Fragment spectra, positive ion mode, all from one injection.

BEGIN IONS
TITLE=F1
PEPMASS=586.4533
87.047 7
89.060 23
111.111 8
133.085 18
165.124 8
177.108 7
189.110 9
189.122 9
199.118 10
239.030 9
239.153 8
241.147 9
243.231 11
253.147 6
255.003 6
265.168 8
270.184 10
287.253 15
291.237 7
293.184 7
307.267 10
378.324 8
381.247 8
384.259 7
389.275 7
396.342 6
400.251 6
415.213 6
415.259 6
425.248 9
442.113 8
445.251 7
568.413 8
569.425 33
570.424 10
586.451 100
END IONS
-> Ion formula C29H64NO10+; adduct and structure open. This scan alone may not settle the call. Observed at 6.3 min.

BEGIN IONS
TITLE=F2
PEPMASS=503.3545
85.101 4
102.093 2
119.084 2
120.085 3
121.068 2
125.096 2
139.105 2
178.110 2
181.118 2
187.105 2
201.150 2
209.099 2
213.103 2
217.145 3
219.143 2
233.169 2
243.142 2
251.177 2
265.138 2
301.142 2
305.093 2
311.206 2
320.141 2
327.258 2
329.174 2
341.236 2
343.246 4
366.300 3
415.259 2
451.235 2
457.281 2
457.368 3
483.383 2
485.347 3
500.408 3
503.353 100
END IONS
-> Best ion formula, uncertain: C25H52NaO8+. This ion alone may not settle the call. Observed at 6.3 min.

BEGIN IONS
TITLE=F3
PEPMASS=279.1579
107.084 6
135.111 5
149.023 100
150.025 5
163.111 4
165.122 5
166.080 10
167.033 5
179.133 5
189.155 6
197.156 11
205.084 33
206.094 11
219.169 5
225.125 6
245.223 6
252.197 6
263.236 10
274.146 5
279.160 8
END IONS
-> Likely formula C16H22O4 ([M+H]+, ion C16H23O4+). Class: Benzene and substituted derivatives. This scan alone may not settle the call. (p = 0.89). Observed at 6.3 min.
Candidates for C16H22O4 [M+H]+, with the chance of each: Dibutyl phthalate, CCCCOC(=O)c1ccccc1C(=O)OCCCC, p=0.23; Diisobutyl phthalate, CC(C)COC(=O)c1ccccc1C(=O)OCC(C)C, p=0.04; Butyl isobutyl phthalate, CCCCOC(=O)c1ccccc1C(=O)OCC(C)C, p=0.04; Octyl hydrogen phthalate, CCCCCCCCOC(=O)c1ccccc1C(=O)O, p=0.04; other, p=0.65
Peak formulas, by exact mass: 107.084 C8H11+; 149.023 C8H5O3+; 163.111 C11H15O+; 167.033 C8H7O4+; 205.084 C12H13O3+ (C4H10O lost); 206.094 C12H14O3+•; 279.160 C16H23O4+ precursor

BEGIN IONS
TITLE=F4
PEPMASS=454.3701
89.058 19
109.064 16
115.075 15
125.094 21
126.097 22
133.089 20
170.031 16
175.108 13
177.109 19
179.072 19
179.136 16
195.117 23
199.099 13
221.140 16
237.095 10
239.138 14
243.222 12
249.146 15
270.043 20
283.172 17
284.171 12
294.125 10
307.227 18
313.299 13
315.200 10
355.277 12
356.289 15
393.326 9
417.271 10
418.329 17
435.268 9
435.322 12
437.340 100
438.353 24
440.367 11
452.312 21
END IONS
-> Best ion formula, uncertain: C23H52NO7+. This scan alone may not settle the call. Observed at 6.3 min.

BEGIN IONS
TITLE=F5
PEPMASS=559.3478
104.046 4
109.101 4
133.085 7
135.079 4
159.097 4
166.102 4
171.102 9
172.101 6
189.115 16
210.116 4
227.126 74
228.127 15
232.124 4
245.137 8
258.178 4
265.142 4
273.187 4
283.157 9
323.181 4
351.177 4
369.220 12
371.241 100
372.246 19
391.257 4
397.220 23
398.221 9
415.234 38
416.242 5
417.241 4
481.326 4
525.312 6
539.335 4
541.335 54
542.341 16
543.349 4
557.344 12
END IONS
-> Best ion formula, uncertain: C29H51O10+. Observed at 6.3 min.
Peak formulas, by exact mass: 133.085 C6H13O3+; 171.102 C9H15O3+; 227.126 C12H19O4+; 245.137 C12H21O5+; 265.142 C15H21O4+; 371.241 C20H35O6+; 397.220 C21H33O7+; 415.234 C21H35O8+; 541.335 C29H49O9+ (H2O lost)

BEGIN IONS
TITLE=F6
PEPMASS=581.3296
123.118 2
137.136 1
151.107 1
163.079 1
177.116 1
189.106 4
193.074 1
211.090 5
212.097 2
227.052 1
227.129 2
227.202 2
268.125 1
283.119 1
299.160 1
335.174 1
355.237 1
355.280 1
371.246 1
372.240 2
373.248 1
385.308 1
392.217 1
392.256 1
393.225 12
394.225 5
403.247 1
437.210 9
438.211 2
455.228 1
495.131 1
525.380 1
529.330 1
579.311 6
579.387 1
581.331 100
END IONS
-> Best ion formula, uncertain: C29H50NaO10+. This ion alone may not settle the call. Observed at 6.3 min.

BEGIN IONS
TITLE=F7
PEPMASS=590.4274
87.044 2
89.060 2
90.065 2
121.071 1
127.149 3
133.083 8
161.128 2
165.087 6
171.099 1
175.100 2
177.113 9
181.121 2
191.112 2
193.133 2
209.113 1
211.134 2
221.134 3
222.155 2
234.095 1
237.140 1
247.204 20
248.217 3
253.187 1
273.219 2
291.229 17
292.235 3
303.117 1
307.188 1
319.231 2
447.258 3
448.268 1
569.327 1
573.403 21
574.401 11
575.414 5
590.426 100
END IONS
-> Likely formula C31H56O9 ([M+NH4]+, ion C31H60NO9+). (p = 0.74). Observed at 6.4 min.
Candidates for C31H56O9 [M+NH4]+, with the chance of each: CCCCCCC(C)(C)c1ccc(OCCOCCOCCOCCOCCOCCOCCOCCO)cc1, p=0.19; CCCCCCCCCc1ccc(OCCOCCOCCOCCOCCOCCOCCOCCO)cc1, p=0.18; other, p=0.63
Peak formulas, by exact mass: 87.044 C4H7O2+; 127.149 C9H19+; 211.134 C12H19O3+; 234.095 C9H16NO6+; 247.204 C17H27O+; 291.229 C19H31O2+; 319.231 C23H29N+•; 447.258 C22H39O9+; 573.403 C31H57O9+ (NH3 lost); 590.426 C31H60NO9+ precursor

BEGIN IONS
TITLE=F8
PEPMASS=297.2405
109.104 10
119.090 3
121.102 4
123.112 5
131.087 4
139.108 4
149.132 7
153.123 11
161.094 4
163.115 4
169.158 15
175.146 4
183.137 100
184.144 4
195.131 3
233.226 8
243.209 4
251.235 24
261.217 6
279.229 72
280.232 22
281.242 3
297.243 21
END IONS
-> Likely formula C18H32O3 ([M+H]+, ion C18H33O3+). (p = 0.81). Observed at 6.4 min.
Peak formulas, by exact mass: 149.132 C11H17+; 169.158 C11H21O+; 183.137 C11H19O2+; 233.226 C17H29+ (CH2O2 + H2O lost); 251.235 C17H31O+ (CH2O2 lost); 297.243 C18H33O3+ precursor

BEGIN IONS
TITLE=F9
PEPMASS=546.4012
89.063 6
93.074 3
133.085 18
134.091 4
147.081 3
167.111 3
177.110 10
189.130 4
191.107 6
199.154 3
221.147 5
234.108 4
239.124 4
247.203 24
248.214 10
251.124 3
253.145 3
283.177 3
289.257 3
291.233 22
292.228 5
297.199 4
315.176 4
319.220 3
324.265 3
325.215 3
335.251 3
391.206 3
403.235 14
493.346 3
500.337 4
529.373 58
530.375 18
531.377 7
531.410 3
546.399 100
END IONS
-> Best ion formula, uncertain: C29H56NO8+. (p = 0.59). Observed at 6.4 min.
Candidates for C29H52O8 [M+NH4]+, with the chance of each: CCCCCCCCCc1ccc(OCCOCCOCCOCCOCCOCCOCCO)cc1, p=0.43; CCCCCCCCCc1ccccc1OCCOCCOCCOCCOCCOCCOCCO, p=0.05; other, p=0.52
Peak formulas, by exact mass: 147.081 C10H11O+; 191.107 C12H15O2+; 248.214 C17H28O+•; 253.145 C14H21O4+; 291.233 C19H31O2+; 292.228 C18H30NO2+; 403.235 C20H35O8+; 529.373 C29H53O8+ (NH3 lost); 546.399 C29H56NO8+ precursor

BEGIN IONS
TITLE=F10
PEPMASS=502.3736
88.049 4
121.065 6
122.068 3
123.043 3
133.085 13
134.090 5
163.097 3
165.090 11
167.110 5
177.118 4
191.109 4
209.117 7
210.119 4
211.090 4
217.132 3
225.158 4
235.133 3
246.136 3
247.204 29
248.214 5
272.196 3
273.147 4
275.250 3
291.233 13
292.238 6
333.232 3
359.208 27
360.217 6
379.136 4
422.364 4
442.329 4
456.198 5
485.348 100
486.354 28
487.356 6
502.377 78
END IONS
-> Likely formula C27H48O7 ([M+NH4]+, ion C27H52NO7+). (p = 0.80). Observed at 6.4 min.
Candidates for C27H48O7 [M+NH4]+, with the chance of each: CCCCCCC(C)(C)c1ccc(OCCOCCOCCOCCOCCOCCO)cc1, p=0.50; other, p=0.50
Peak formulas, by exact mass: 121.065 C8H9O+; 165.090 C10H13O2+; 209.117 C12H17O3+; 247.204 C17H27O+; 359.208 C18H31O7+; 485.348 C27H49O7+ (NH3 lost); 502.377 C27H52NO7+ precursor

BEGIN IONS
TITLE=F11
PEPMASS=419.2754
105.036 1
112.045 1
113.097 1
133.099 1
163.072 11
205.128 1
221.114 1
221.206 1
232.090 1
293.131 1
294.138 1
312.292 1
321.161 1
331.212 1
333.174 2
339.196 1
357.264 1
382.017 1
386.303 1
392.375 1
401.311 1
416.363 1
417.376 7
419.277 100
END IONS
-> Best ion formula, uncertain: C23H40NaO5+. This ion alone may not settle the call. Observed at 6.4 min.

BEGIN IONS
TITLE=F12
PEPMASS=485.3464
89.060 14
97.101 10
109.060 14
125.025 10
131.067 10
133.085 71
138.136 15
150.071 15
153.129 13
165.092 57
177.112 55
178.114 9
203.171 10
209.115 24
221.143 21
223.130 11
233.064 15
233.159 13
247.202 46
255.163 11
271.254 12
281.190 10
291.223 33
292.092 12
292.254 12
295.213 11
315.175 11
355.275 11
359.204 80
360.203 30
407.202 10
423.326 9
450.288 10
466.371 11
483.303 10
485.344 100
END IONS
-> Likely formula C27H48O7 ([M+H]+, ion C27H49O7+). Observed at 6.5 min.

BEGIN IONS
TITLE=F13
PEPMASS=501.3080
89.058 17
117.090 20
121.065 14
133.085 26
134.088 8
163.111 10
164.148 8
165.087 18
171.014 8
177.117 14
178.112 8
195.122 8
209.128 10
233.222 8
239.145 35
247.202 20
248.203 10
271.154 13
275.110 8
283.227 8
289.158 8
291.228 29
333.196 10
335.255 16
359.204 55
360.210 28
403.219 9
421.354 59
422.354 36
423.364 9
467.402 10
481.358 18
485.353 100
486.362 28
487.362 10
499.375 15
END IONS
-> Best ion formula, uncertain: C23H49O9S+. This ion alone may not settle the call. Some main peaks are unassigned, so the spectrum may be mixed. Observed at 6.5 min.

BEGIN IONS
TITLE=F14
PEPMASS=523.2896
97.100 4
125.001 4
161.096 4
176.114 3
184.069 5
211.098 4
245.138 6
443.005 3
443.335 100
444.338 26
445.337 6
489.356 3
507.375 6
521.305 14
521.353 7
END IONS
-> Tentatively CCCCCCCCCCCCCOCCOCCOCCOCCOCCOS(=O)(=O)O or a related isomer (C23H48O9S, [M+Na]+). This scan alone may not settle the call. (p = 0.56). Observed at 6.5 min.
Candidates for C23H48O9S [M+Na]+, with the chance of each: CCCCCCCCCCCCCOCCOCCOCCOCCOCCOS(=O)(=O)O, p=0.56; other, p=0.44
Peak formulas, by exact mass: 245.138 C12H21O5+; 443.335 C23H48NaO6+ (SO3 lost)

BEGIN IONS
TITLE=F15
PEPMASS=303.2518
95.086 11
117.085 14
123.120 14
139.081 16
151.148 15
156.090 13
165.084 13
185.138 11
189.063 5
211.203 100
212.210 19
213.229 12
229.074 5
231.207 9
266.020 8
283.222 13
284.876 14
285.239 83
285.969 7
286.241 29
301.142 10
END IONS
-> Ion formula C17H35O4+; adduct and structure open. This scan alone may not settle the call. Some main peaks are unassigned, so the spectrum may be mixed. Observed at 6.5 min.

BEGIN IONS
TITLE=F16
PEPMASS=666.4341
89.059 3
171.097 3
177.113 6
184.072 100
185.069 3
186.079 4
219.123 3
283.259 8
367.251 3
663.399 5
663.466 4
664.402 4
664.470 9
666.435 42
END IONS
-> Likely formula C33H64NO10P ([M+H]+, ion C33H65NO10P+). Class: Glycerophospholipids. (p = 0.75). Observed at 6.5 min.
Peak formulas, by exact mass: 177.113 C8H17O4+; 184.072 C5H15NO4P+; 666.435 C33H65NO10P+ precursor

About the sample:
Species: Homo sapiens
Instrument: maXis
Preparation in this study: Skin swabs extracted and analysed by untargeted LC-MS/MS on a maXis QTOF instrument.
Material: skin swab
Clinical group: healthy
Study: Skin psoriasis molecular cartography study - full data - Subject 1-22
Tags: Skin, Psoriasis
Repository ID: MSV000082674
